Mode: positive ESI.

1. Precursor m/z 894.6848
95.0851: 2 | 124.9992: 4 | 146.9809: 82 | 184.0722: 100 = C5H15NO4P+ | 265.2510: 2 | 467.2516: 4 | 689.6392: 34 = C45H85O4+ | 711.6219: 63 = C47H83O4+ | 835.6127: 16 = C49H88O8P+ | 894.6847: 7 = C52H97NO8P+ (precursor)
Call: Tentatively the lipid PC 44:4 (C52H96NO8P, [M+H]+). This scan alone may not settle the call. RT = 5310 s

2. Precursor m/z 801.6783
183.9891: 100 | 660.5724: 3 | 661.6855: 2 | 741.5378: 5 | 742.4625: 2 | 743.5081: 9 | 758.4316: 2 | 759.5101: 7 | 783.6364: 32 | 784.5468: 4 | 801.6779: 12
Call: Best ion formula, uncertain: C46H94N2O6P+. This scan alone may not settle the call. RT = 5291 s

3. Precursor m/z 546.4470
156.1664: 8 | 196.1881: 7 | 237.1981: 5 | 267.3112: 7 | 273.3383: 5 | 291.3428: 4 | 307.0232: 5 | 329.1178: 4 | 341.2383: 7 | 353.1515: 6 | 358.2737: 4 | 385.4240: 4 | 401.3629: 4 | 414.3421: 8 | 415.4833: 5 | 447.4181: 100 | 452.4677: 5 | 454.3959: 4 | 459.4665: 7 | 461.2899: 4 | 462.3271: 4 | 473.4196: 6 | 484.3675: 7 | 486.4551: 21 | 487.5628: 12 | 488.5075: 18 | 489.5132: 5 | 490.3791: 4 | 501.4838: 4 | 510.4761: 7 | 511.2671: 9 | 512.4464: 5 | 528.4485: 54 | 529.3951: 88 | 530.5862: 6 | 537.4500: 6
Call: Best ion formula, uncertain: C34H60NO4+. RT = 5398 s

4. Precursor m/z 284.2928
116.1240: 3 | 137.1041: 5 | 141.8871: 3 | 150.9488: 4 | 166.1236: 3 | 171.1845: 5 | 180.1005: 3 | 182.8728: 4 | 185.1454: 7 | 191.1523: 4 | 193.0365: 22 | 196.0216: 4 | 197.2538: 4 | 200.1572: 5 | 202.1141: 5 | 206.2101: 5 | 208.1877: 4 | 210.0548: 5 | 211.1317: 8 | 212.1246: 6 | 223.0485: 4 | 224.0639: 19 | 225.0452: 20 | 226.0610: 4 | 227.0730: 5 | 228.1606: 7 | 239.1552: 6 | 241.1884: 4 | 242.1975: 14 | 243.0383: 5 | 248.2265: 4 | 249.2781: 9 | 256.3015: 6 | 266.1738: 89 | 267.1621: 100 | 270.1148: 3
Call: Best ion formula, uncertain: C18H38NO+. Much of the strong signal is not assigned to this ion. RT = 5390 s

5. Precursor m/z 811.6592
184.0131: 100 | 184.9739: 6 | 537.6078: 3 | 538.5475: 9 | 566.7427: 3 | 618.0603: 5 | 628.6339: 11 | 629.6873: 3 | 671.3502: 4 | 687.7654: 4 | 726.6836: 7 | 751.6031: 7 = C42H85N2NaO5P+ | 752.5925: 75 = C42H84NNaO6P+ | 753.6091: 34 = C43H87NaO6P+ | 769.7057: 7 | 793.7908: 26 | 794.7253: 3
Call: Best ion formula, uncertain: C45H93N2NaO6P+. RT = 5360 s

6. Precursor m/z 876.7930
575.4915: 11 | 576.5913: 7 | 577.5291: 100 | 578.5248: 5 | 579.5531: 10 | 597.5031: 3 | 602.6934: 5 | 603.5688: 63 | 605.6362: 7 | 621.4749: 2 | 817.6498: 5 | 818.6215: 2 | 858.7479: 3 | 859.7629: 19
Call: The ion is C55H106NO6+. This scan alone may not settle the call. RT = 5365 s

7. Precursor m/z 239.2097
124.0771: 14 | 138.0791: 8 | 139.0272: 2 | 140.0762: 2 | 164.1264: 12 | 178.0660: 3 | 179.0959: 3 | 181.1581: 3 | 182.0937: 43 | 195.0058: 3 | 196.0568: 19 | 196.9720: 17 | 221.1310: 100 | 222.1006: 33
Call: The ion is C14H27N2O+. This scan alone may not settle the call. Much of the strong signal is not assigned to this ion. RT = 5380 s

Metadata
Organism: Mus musculus
Study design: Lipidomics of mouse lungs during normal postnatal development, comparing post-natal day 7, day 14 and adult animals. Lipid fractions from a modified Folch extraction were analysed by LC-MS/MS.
Run details: material: lung; strain: C57BL/6J; method: LC-MS/MS lipidomics, HSS T3 column, Velos Orbitrap, positive mode
Title: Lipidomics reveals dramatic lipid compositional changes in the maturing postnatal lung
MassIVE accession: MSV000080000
